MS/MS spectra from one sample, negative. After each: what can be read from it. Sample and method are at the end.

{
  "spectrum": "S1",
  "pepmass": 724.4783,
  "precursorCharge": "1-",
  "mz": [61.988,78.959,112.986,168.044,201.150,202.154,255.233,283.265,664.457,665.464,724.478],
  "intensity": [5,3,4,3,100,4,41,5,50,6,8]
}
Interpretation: Tentatively the lipid PC 27:0;O (C35H70NO9P, [M+HCOO]-). (p = 0.87). RT 375 s. Collision energy 28.
Annotated peaks: 201.150: C11H21O3-; 255.233: C16H31O2-; 283.265: C18H35O2-; 664.457: C34H67NO9P- loss of C2H4O2; 724.478: precursor

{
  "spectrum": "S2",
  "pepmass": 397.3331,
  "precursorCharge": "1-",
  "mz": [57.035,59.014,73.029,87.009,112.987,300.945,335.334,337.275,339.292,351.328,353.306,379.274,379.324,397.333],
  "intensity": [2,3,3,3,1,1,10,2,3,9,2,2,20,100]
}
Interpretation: Ion formula C24H45O4-; adduct and structure open. (p = 1.00). RT 372 s. Collision energy 28.
Annotated peaks: 57.035: C3H5O-; 59.014: C2H3O2-; 73.029: C3H5O2-; 87.009: C3H3O3-; 335.334: C23H43O- loss of CH2O3; 337.275: C21H37O3- loss of C3H8O; 339.292: C21H39O3- loss of C3H6O; 351.328: C23H43O2- loss of CH2O2; 353.306: C22H41O3- loss of C2H4O; 397.333: precursor

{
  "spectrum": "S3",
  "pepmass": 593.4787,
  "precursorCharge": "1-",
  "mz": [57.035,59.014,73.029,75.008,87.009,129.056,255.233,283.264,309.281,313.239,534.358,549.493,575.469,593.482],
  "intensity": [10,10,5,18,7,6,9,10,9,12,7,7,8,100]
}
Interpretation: Best ion formula, uncertain: C36H65O6-. A better scan would help confirm this. (p = 0.77). RT 391 s. Collision energy 28.
Annotated peaks: 57.035: C3H5O-; 59.014: C2H3O2-; 73.029: C3H5O2-; 75.008: C2H3O3-; 87.009: C3H3O3-; 129.056: C6H9O3-; 255.233: C16H31O2-; 283.264: C18H35O2-; 309.281: C20H37O2-; 313.239: C18H33O4-; 575.469: C36H63O5- loss of H2O; 593.482: precursor

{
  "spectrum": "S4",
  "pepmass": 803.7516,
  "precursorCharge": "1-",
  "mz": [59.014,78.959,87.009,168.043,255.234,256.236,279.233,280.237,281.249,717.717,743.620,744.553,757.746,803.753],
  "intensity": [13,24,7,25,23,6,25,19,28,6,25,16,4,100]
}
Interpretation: Best ion formula, uncertain: C52H99O5-. Likely class: Glycerolipids. (p = 0.89). RT 549 s. Collision energy 28.
Annotated peaks: 59.014: C2H3O2-; 87.009: C3H3O3-; 168.043: C8H8O4-•; 255.234: C16H31O2-; 279.233: C18H31O2-; 281.249: C18H33O2-; 717.717: C48H93O3- loss of C4H6O2; 757.746: C51H97O3- loss of CH2O2; 803.753: precursor

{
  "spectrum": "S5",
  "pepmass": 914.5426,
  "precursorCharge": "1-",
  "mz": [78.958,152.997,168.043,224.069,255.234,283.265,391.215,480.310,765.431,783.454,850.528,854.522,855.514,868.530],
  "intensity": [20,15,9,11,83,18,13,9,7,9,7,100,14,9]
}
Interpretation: Tentatively the lipid PC 38:6;O4 (C46H80NO12P, [M+HCOO]-). (p = 0.54). RT 363 s. Collision energy 28.
Annotated peaks: 78.958: O3P-; 152.997: C3H6O5P-; 168.043: C4H11NO4P-; 224.069: C7H15NO5P-; 255.234: C16H31O2-; 283.265: C18H35O2-; 391.215: C25H29NO3-•; 480.310: C23H47NO7P-; 850.528: C46H77NO11P- loss of CH2O2 + H2O; 854.522: C45H77NO12P- loss of C2H4O2

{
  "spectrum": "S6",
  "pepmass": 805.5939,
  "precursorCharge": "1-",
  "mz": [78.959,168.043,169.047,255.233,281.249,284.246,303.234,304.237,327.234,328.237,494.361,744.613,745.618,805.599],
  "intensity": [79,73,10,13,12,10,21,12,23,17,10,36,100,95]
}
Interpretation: Best ion formula, uncertain: C47H83NO7P-. Likely class: Glycerophospholipids. The selected precursor is its M+1 isotope peak. (p = 0.81). RT 543 s. Collision energy 28.

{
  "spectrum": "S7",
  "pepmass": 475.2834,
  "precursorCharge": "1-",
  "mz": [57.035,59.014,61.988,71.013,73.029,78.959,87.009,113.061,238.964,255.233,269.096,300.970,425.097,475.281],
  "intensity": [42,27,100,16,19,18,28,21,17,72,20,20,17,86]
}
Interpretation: By mass alone: 113.061 C6H9O2-, 87.009 C3H3O3-, 73.029 C3H5O2-, 59.014 C2H3O2-, 57.035 C3H5O-. Formula: undetermined. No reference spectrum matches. RT 401 s. Collision energy 28.

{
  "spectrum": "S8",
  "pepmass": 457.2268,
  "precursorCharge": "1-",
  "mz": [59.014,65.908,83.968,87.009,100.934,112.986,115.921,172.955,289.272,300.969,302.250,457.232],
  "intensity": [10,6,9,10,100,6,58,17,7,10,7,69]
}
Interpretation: By mass alone: 87.009 C3H3O3-, 59.014 C2H3O2-. Formula: undetermined. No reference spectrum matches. RT 435 s. Collision energy 28.

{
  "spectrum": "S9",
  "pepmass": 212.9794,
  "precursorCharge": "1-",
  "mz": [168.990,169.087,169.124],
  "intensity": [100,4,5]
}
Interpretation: Likely PFBA, O=C(O)C(F)(F)C(F)(F)C(F)(F)F or a close isomer (C4HF7O2, [M-H]-). Likely class: Alkyl halides. (p = 0.86). RT 478 s. Collision energy 28.
Annotated peaks: 168.990: C3F7- loss of CO2
Chance of each structure for C4HF7O2 [M-H]-: 0.49 PFBA, O=C(O)C(F)(F)C(F)(F)C(F)(F)F; 0.51 none of these

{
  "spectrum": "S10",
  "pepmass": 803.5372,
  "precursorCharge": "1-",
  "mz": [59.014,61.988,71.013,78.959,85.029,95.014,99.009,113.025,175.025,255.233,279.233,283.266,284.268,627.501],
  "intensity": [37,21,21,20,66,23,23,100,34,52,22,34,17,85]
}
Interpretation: By mass alone: 113.025 C5H5O3-, 99.009 C4H3O3-, 95.014 C5H3O2-, 85.029 C4H5O2-, 59.014 C2H3O2-. Often a marker: 113.025 (hexuronic acid or hexose fragment); isomers are possible. Formula: undetermined. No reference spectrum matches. RT 440 s. Collision energy 28.

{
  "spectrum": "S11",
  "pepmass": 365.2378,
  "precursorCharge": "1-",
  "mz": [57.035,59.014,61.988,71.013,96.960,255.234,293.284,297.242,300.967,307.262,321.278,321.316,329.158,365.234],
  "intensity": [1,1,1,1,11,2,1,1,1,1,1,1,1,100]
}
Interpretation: By mass alone: 59.014 C2H3O2-, 57.035 C3H5O-. Candidate ion formulas, none certain: C18H37O5S- 0.41. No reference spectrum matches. RT 356 s. Collision energy 28.

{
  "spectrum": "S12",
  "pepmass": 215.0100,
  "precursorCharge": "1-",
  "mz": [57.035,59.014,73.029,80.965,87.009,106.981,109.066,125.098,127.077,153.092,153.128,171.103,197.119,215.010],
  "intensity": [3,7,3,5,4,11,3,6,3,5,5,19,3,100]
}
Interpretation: By mass alone: 87.009 C3H3O3-, 73.029 C3H5O2-, 59.014 C2H3O2-, 57.035 C3H5O-. Formula: undetermined. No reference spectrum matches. The spectrum may be mixed. RT 386 s. Collision energy 28.

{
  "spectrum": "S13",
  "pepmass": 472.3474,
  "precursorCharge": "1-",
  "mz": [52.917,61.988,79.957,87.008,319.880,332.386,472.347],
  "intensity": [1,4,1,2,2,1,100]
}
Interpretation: Best ion formula, uncertain: C26H50NO4S-. (p = 0.51). RT 438 s. Collision energy 28.
Annotated peaks: 87.008: C3H3O3-; 472.347: precursor

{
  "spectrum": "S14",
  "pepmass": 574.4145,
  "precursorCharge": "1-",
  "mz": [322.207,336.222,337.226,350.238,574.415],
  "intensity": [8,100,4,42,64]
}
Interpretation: Best ion formula, uncertain: C31H60NO6S-. (p = 0.58). RT 437 s. Collision energy 28.
Annotated peaks: 322.207: C15H32NO4S-; 336.222: C16H34NO4S-; 350.238: C17H36NO4S-; 574.415: precursor
Chance of each structure for C31H61NO6S [M-H]-: 0.12 CCCCCC=CCCCCCCC(O)C(=O)NC(CS(=O)(=O)O)C(O)CCCCCCCCCCCCC; 0.03 CCCCC=CCCCCCCC(O)C(=O)NC(CS(=O)(=O)O)C(O)CCCCCCCCCCCCCC; 0.85 none of these

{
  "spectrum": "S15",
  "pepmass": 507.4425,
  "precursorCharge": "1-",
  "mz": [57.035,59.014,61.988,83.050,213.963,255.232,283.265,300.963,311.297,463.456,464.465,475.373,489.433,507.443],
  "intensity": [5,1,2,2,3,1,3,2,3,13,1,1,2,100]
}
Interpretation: Best ion formula, uncertain: C32H59O4-. This ion alone may not settle the call. RT 419 s. Collision energy 28.

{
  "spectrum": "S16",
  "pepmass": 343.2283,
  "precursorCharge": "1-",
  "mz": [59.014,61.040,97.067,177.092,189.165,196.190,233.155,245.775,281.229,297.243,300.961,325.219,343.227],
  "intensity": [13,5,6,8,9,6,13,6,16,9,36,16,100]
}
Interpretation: C22H31O3-; most likely C22H32O3 as [M-H]-. No structure assigned. (p = 0.86). RT 489 s. Collision energy 28.
Annotated peaks: 59.014: C2H3O2-; 97.067: C6H9O-; 177.092: C11H13O2- loss of C11H18O; 189.165: C14H21- loss of C8H10O3; 233.155: C15H21O2- loss of C7H10O; 281.229: C21H29- loss of CH2O3; 325.219: C22H29O2- loss of H2O; 343.227: precursor

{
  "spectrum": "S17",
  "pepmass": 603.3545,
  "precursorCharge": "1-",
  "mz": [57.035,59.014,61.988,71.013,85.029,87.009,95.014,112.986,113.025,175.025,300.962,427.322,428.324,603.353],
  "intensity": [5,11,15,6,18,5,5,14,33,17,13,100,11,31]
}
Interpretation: Best ion formula, uncertain: C34H51O9-. (p = 0.66). RT 363 s. Collision energy 28.
Annotated peaks: 57.035: C3H5O-; 59.014: C2H3O2-; 71.013: C3H3O2-; 85.029: C4H5O2-; 87.009: C3H3O3-; 95.014: C5H3O2-; 113.025: C5H5O3-; 175.025: C6H7O6-; 427.322: C28H43O3- loss of C6H8O6; 603.353: precursor

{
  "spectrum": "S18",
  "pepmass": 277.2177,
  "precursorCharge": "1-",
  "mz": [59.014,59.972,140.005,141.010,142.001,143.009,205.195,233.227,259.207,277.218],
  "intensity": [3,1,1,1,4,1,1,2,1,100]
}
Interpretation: Ion formula C18H29O2-; adduct and structure open. RT 361 s. Collision energy 28.

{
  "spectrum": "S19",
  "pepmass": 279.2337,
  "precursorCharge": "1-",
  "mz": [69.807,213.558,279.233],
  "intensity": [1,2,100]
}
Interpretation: Best ion formula, uncertain: C18H31O2-. A better scan would help confirm this. RT 396 s. Collision energy 28.

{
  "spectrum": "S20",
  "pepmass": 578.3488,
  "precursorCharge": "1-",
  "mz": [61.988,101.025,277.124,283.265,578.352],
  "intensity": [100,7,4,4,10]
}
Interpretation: Ion formula C28H53NO9P-; adduct and structure open. Likely class: Glycerophospholipids. A better scan would help confirm this. (p = 0.95). RT 407 s. Collision energy 28.
Annotated peaks: 101.025: C4H5O3-; 277.124: C19H17O2-; 578.352: precursor

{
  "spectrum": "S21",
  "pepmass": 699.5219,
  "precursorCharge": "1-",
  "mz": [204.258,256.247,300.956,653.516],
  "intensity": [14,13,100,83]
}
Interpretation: Best ion formula, uncertain: C43H71O7-. Some main peaks are unassigned, so the spectrum may be mixed. RT 492 s. Collision energy 28.

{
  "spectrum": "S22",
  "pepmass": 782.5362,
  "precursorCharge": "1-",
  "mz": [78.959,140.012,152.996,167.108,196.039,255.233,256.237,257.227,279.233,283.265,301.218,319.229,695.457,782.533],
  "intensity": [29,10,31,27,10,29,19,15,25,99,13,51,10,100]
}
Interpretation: Likely the lipid PE 38:4;O (C43H78NO9P, [M-H]-). (p = 0.88). RT 479 s. Collision energy 28.
Annotated peaks: 78.959: O3P-; 140.012: C2H7NO4P-; 152.996: C3H6O5P-; 167.108: C10H15O2-; 196.039: C5H11NO5P-; 255.233: C16H31O2-; 257.227: C19H29-; 279.233: C18H31O2-; 283.265: C18H35O2-; 301.218: C20H29O2-; 319.229: C20H31O3-; 782.533: precursor

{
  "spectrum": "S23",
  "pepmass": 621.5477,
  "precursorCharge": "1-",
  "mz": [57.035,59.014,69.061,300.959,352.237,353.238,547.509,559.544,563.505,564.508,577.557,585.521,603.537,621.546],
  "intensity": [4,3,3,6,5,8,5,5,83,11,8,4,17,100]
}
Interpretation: C39H73O5-; most likely C39H74O5 as [M-H]-. No structure assigned. (p = 0.82). RT 477 s. Collision energy 28.
Annotated peaks: 57.035: C3H5O-; 547.509: C36H67O3- loss of C3H6O2; 563.505: C36H67O4- loss of C3H6O; 577.557: C38H73O3- loss of CO2; 603.537: C39H71O4- loss of H2O; 621.546: precursor

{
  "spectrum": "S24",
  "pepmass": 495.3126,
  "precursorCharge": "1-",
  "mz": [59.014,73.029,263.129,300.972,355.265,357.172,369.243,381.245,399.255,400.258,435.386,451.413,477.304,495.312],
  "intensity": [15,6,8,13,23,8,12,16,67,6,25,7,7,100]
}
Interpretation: C31H43O5-; most likely C31H44O5 as [M-H]-. No structure assigned. (p = 0.77). RT 439 s. Collision energy 28.
Annotated peaks: 59.014: C2H3O2-; 73.029: C3H5O2-; 263.129: C15H19O4-; 355.265: C24H35O2- loss of C7H8O3; 357.172: C21H25O5- loss of C10H18; 369.243: C24H33O3- loss of C7H10O2; 381.245: C25H33O3- loss of C6H10O2; 399.255: C25H35O4- loss of C6H8O; 495.312: precursor

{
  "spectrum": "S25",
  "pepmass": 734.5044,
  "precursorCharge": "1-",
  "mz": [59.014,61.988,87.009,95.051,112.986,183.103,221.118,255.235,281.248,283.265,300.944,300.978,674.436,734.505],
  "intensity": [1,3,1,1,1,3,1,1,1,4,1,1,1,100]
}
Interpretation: By mass alone: 87.009 C3H3O3-, 59.014 C2H3O2-. Formula: undetermined. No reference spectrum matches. RT 404 s. Collision energy 28.

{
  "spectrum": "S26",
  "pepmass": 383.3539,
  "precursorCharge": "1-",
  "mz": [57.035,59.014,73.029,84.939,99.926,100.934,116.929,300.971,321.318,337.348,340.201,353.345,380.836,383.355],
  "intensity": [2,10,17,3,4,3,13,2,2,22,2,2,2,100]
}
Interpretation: Precursor loses CH2O2 to 337.348. By mass alone: 59.014 C2H3O2-, 57.035 C3H5O-. Formula: undetermined. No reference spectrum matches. RT 458 s. Collision energy 28.

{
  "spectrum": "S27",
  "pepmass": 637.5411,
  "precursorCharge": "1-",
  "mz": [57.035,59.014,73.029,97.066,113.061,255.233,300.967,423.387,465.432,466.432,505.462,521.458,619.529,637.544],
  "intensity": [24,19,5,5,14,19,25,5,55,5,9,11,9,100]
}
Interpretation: Precursor loses H2O to 619.529. By mass alone: 97.066 C6H9O-, 59.014 C2H3O2-, 57.035 C3H5O-. Formula: undetermined. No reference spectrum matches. RT 445 s. Collision energy 28.

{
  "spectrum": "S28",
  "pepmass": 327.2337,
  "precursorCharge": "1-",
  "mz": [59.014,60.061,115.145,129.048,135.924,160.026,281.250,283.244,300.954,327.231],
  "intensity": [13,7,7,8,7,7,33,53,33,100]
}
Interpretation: Precursor loses CO2 to 283.244. By mass alone: 59.014 C2H3O2-. Formula: undetermined. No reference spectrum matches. RT 497 s. Collision energy 28.

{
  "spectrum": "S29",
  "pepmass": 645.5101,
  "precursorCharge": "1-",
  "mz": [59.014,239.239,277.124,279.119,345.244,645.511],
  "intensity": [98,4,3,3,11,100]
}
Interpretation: Best ion formula, uncertain: C40H69O6-. (p = 0.81). RT 471 s. Collision energy 28.
Annotated peaks: 59.014: C2H3O2-; 239.239: C16H31O-; 345.244: C22H33O3-; 645.511: precursor

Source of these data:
Source: Mus musculus
Instrument: Thermo Q Exactive HF hybrid Orbitrap
Run details: medium: standard chow diet; material: liver
Dataset: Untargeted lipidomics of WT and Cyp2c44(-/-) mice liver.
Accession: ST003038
